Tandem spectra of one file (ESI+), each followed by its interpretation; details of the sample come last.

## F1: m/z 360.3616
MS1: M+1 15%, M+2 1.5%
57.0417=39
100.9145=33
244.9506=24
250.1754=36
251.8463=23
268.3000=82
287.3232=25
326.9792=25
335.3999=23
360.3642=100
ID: [M]+ of C25H46N; a weak lead is Cetalkonium, CCCCCCCCCCCCCCCC[N+](C)(C)Cc1ccccc1 or something close to it. Some main peaks are unassigned, so the spectrum may be mixed. Retention time: 1661 s. Energy setting: 15.

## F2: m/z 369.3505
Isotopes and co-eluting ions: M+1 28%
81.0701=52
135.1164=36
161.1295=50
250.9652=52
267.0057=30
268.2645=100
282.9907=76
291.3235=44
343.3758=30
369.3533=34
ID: By mass alone: 81.0701 C6H9+. Retention time: 1647 s. Energy setting: 15.

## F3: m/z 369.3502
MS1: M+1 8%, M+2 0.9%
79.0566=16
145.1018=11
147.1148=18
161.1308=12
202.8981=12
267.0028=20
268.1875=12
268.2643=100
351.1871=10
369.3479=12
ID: Ion formula probably C27H45+. This spectrum alone may not be enough to confirm it. Some main peaks are unassigned, so the spectrum may be mixed. Retention time: 1658 s. Energy setting: 15.

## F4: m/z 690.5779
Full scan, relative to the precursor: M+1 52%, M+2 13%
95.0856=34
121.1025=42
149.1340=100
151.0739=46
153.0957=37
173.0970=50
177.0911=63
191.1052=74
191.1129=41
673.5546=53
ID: Losses from the precursor: NH3 to 673.5546. By mass alone: 121.1025 C9H13+. Retention time: 1649 s. Energy setting: 15.

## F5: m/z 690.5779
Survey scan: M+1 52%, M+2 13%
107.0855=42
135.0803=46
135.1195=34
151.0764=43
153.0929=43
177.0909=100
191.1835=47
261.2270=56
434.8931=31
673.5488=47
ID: Losses from the precursor: NH3 to 673.5488. Retention time: 1649 s. Energy setting: 15.

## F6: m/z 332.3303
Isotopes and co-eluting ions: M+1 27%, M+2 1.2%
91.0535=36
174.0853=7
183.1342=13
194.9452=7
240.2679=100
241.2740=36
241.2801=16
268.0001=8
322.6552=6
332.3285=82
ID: [M]+ of C23H42N; a weak lead is Benzyl-dimethyl-tetradecylammonium, CCCCCCCCCCCCCC[N+](C)(C)Cc1ccccc1 or something close to it. A better scan would help confirm this. Retention time: 1667 s. Energy setting: 15.
Peaks: 91.0535 = C7H7+; 240.2679 = C16H34N+; 332.3285 = C23H42N+ precursor
Chance of each structure: 0.53 Benzyl-dimethyl-tetradecylammonium, CCCCCCCCCCCCCC[N+](C)(C)Cc1ccccc1 as [M]+; 0.07 N-benzylhexadecan-1-amine, CCCCCCCCCCCCCCCCNCc1ccccc1 as [M+H]+; 0.07 Piptamine(antibiotic), CCCCCCCCCCCCCCCN(C)Cc1ccccc1 as [M+H]+; 0.33 none of these

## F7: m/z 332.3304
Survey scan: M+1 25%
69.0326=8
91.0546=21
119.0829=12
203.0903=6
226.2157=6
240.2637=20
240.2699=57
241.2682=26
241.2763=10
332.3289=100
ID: [M]+ of C23H42N; a weak lead is Benzyl-dimethyl-tetradecylammonium, CCCCCCCCCCCCCC[N+](C)(C)Cc1ccccc1 or something close to it. Retention time: 1645 s. Energy setting: 15.
Peaks: 91.0546 = C7H7+; 240.2699 = C16H34N+; 332.3289 = C23H42N+ precursor
Chance of each structure: 0.44 Benzyl-dimethyl-tetradecylammonium, CCCCCCCCCCCCCC[N+](C)(C)Cc1ccccc1 as [M]+; 0.09 Piptamine(antibiotic), CCCCCCCCCCCCCCCN(C)Cc1ccccc1 as [M+H]+; 0.08 N-benzylhexadecan-1-amine, CCCCCCCCCCCCCCCCNCc1ccccc1 as [M+H]+; 0.39 none of these

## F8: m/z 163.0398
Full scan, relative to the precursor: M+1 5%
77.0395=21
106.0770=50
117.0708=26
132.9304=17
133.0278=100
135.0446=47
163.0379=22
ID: Ion formula probably C9H7O3+. Retention time: 1656 s. Energy setting: 15.
Peaks: 77.0395 = C6H5+; 133.0278 = C8H5O2+; 135.0446 = C8H7O2+; 163.0379 = C9H7O3+ precursor
Chance of each structure for C9H6O3 [M+H]+: 0.23 4-Methylphthalic anhydride, Cc1ccc2c(c1)C(=O)OC2=O; 0.10 1,4-benzodioxine-5-carbaldehyde, O=Cc1cccc2c1OC=CO2; 0.06 1-benzofuran-3-yl formate, O=COc1coc2ccccc12; 0.61 none of these

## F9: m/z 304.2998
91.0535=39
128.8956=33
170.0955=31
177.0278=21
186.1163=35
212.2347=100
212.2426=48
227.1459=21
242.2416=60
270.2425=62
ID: [M]+ of C21H38N; a weak lead is Benzododecinium, CCCCCCCCCCCC[N+](C)(C)Cc1ccccc1 or something close to it. Some main peaks are unassigned, so the spectrum may be mixed. Retention time: 1681 s. Energy setting: 15.

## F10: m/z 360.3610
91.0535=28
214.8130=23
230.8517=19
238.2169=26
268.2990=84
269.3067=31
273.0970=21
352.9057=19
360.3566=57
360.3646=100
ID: [M]+ of C25H46N; a weak lead is Cetalkonium, CCCCCCCCCCCCCCCC[N+](C)(C)Cc1ccccc1 or something close to it. Retention time: 1676 s. Energy setting: 15.

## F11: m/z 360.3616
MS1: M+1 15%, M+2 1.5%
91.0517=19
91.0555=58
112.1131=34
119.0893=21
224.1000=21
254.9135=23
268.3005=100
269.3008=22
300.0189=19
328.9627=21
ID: [M]+ of C25H46N; a weak lead is Cetalkonium, CCCCCCCCCCCCCCCC[N+](C)(C)Cc1ccccc1 or something close to it. Some main peaks are unassigned, so the spectrum may be mixed. Retention time: 1661 s. Energy setting: 15.

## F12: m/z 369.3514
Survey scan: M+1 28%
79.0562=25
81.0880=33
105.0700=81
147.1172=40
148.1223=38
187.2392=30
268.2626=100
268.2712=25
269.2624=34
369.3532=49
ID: Ion formula probably C27H45+. This spectrum alone may not be enough to confirm it. Some main peaks are unassigned, so the spectrum may be mixed. Retention time: 1678 s. Energy setting: 15.

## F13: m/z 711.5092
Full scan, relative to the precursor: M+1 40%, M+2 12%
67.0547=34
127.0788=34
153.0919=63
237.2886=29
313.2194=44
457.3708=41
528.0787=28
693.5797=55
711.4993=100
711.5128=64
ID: By mass alone: 67.0547 C5H7+. Retention time: 1677 s. Energy setting: 15.

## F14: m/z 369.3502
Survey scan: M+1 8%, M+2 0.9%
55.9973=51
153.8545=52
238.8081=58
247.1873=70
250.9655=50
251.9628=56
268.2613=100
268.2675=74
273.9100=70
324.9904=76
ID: Ion formula probably C27H45+. This spectrum alone may not be enough to confirm it. Some main peaks are unassigned, so the spectrum may be mixed. Retention time: 1657 s. Energy setting: 15.

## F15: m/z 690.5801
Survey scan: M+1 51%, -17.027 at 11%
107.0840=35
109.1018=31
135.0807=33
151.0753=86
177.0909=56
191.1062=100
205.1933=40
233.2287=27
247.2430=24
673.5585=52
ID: By mass alone: 109.1018 C8H13+. Retention time: 1681 s. Energy setting: 15.

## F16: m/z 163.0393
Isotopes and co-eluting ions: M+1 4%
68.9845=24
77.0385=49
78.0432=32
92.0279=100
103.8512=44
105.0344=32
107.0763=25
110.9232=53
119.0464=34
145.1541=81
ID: Ion formula probably C9H7O3+. Some main peaks are unassigned, so the spectrum may be mixed. Retention time: 1663 s. Energy setting: 15.

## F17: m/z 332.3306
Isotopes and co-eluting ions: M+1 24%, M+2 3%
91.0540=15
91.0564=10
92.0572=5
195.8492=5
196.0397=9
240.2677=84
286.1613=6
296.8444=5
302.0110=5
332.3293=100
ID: [M]+ of C23H42N; a weak lead is Benzyl-dimethyl-tetradecylammonium, CCCCCCCCCCCCCC[N+](C)(C)Cc1ccccc1 or something close to it. A better scan would help confirm this. Retention time: 1656 s. Energy setting: 15.
Peaks: 91.0540 = C7H7+; 240.2677 = C16H34N+; 332.3293 = C23H42N+ precursor
Chance of each structure: 0.58 Benzyl-dimethyl-tetradecylammonium, CCCCCCCCCCCCCC[N+](C)(C)Cc1ccccc1 as [M]+; 0.03 Piptamine(antibiotic), CCCCCCCCCCCCCCCN(C)Cc1ccccc1 as [M+H]+; 0.03 N-benzylhexadecan-1-amine, CCCCCCCCCCCCCCCCNCc1ccccc1 as [M+H]+; 0.36 none of these

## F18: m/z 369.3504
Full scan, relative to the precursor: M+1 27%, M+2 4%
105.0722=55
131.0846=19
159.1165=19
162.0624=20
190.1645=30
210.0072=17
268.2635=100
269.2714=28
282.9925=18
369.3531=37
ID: Ion formula probably C27H45+. This spectrum alone may not be enough to confirm it. Some main peaks are unassigned, so the spectrum may be mixed. Retention time: 1668 s. Energy setting: 15.

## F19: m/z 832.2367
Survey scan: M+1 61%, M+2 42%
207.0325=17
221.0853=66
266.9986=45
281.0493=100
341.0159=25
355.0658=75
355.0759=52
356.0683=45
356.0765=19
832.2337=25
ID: Reads as siloxane background ion. A better scan would help confirm this. Retention time: 1659 s. Energy setting: 15.

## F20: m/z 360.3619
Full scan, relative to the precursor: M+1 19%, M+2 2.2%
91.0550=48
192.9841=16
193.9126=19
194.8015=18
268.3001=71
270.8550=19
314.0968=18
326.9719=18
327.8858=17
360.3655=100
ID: [M]+ of C25H46N; a weak lead is Cetalkonium, CCCCCCCCCCCCCCCC[N+](C)(C)Cc1ccccc1 or something close to it. Retention time: 1644 s. Energy setting: 15.

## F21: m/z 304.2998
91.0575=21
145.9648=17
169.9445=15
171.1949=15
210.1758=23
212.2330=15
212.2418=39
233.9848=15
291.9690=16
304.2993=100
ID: Ion formula probably C21H38N+. A better scan would help confirm this. Some main peaks are unassigned, so the spectrum may be mixed. Retention time: 1680 s. Energy setting: 15.

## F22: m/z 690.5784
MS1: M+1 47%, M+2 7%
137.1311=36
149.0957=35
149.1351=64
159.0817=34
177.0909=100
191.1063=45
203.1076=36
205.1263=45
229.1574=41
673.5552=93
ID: Losses from the precursor: NH3 to 673.5552. Retention time: 1660 s. Energy setting: 15.

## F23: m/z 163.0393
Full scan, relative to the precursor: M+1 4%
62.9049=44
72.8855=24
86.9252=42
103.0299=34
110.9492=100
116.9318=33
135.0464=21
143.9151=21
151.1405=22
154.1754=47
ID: Unknown. Retention time: 1663 s. Energy setting: 15.

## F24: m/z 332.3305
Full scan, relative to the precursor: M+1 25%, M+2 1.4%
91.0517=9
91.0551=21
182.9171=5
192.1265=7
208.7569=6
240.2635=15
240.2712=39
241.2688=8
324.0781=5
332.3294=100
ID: Ion formula probably C23H42N+. Retention time: 1677 s. Energy setting: 15.

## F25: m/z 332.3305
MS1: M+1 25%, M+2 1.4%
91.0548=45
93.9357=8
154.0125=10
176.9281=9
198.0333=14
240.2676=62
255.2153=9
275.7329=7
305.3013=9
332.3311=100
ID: [M]+ of C23H42N; a weak lead is Benzyl-dimethyl-tetradecylammonium, CCCCCCCCCCCCCC[N+](C)(C)Cc1ccccc1 or something close to it. Retention time: 1676 s. Energy setting: 15.
Peaks: 91.0548 = C7H7+; 240.2676 = C16H34N+; 332.3311 = C23H42N+ precursor
Chance of each structure: 0.62 Benzyl-dimethyl-tetradecylammonium, CCCCCCCCCCCCCC[N+](C)(C)Cc1ccccc1 as [M]+; 0.08 Piptamine(antibiotic), CCCCCCCCCCCCCCCN(C)Cc1ccccc1 as [M+H]+; 0.06 N-benzylhexadecan-1-amine, CCCCCCCCCCCCCCCCNCc1ccccc1 as [M+H]+; 0.24 none of these

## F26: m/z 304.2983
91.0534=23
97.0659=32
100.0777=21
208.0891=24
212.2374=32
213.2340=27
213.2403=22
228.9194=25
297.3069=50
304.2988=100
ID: Ion formula probably C21H38N+. A better scan would help confirm this. Some main peaks are unassigned, so the spectrum may be mixed. Retention time: 1665 s. Energy setting: 15.

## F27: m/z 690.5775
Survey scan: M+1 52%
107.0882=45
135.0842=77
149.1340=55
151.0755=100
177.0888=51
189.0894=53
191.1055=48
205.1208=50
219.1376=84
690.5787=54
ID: Unknown. Retention time: 1671 s. Energy setting: 15.

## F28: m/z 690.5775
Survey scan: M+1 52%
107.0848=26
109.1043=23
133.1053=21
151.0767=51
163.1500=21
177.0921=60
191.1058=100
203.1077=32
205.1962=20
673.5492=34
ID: Losses from the precursor: NH3 to 673.5492. Retention time: 1671 s. Energy setting: 15.

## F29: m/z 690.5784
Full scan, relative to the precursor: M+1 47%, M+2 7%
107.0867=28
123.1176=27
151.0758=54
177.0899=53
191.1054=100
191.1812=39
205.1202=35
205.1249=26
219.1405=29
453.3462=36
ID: By mass alone: 123.1176 C9H15+, 107.0867 C8H11+. Retention time: 1660 s. Energy setting: 15.

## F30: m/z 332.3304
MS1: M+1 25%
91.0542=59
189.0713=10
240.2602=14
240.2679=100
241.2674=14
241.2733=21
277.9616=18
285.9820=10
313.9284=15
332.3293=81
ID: [M]+ of C23H42N; a weak lead is Benzyl-dimethyl-tetradecylammonium, CCCCCCCCCCCCCC[N+](C)(C)Cc1ccccc1 or something close to it. Likely class: Benzene and substituted derivatives. Retention time: 1645 s. Energy setting: 15.
Peaks: 91.0542 = C7H7+; 240.2679 = C16H34N+; 332.3293 = C23H42N+ precursor
Chance of each structure: 0.62 Benzyl-dimethyl-tetradecylammonium, CCCCCCCCCCCCCC[N+](C)(C)Cc1ccccc1 as [M]+; 0.07 Piptamine(antibiotic), CCCCCCCCCCCCCCCN(C)Cc1ccccc1 as [M+H]+; 0.06 N-benzylhexadecan-1-amine, CCCCCCCCCCCCCCCCNCc1ccccc1 as [M+H]+; 0.25 none of these

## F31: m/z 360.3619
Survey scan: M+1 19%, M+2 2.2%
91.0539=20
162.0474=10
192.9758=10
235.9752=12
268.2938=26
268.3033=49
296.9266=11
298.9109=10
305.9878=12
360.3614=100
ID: Ion formula probably C25H46N+. Retention time: 1644 s. Energy setting: 15.

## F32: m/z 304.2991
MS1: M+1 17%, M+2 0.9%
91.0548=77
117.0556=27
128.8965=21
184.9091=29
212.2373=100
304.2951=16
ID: [M]+ of C21H38N; a weak lead is Benzododecinium, CCCCCCCCCCCC[N+](C)(C)Cc1ccccc1 or something close to it. Retention time: 1654 s. Energy setting: 15.
Peaks: 91.0548 = C7H7+; 212.2373 = C14H30N+; 304.2951 = C21H38N+ precursor
Chance of each structure for C21H38N [M]+: 0.32 Benzododecinium, CCCCCCCCCCCC[N+](C)(C)Cc1ccccc1; 0.04 benzyl-decyl-diethylazanium, CCCCCCCCCC[N+](CC)(CC)Cc1ccccc1; 0.64 none of these

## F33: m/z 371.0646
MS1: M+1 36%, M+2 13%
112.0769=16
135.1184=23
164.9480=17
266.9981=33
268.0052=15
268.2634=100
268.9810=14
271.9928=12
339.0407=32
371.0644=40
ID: Losses from the precursor: CH4O to 339.0407. By mass alone: 112.0769 C6H10NO+. Retention time: 1641 s. Energy setting: 15.

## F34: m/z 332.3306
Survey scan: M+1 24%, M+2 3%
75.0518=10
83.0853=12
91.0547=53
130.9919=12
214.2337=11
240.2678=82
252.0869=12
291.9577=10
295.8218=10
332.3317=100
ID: [M]+ of C23H42N; a weak lead is Benzyl-dimethyl-tetradecylammonium, CCCCCCCCCCCCCC[N+](C)(C)Cc1ccccc1 or something close to it. Likely class: Benzene and substituted derivatives. Retention time: 1656 s. Energy setting: 15.
Peaks: 83.0853 = C6H11+; 91.0547 = C7H7+; 240.2678 = C16H34N+; 332.3317 = C23H42N+ precursor
Chance of each structure: 0.62 Benzyl-dimethyl-tetradecylammonium, CCCCCCCCCCCCCC[N+](C)(C)Cc1ccccc1 as [M]+; 0.04 Piptamine(antibiotic), CCCCCCCCCCCCCCCN(C)Cc1ccccc1 as [M+H]+; 0.03 N-benzylhexadecan-1-amine, CCCCCCCCCCCCCCCCNCc1ccccc1 as [M+H]+; 0.31 none of these

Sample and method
Acquired on: Waters SYNAPT G2-S
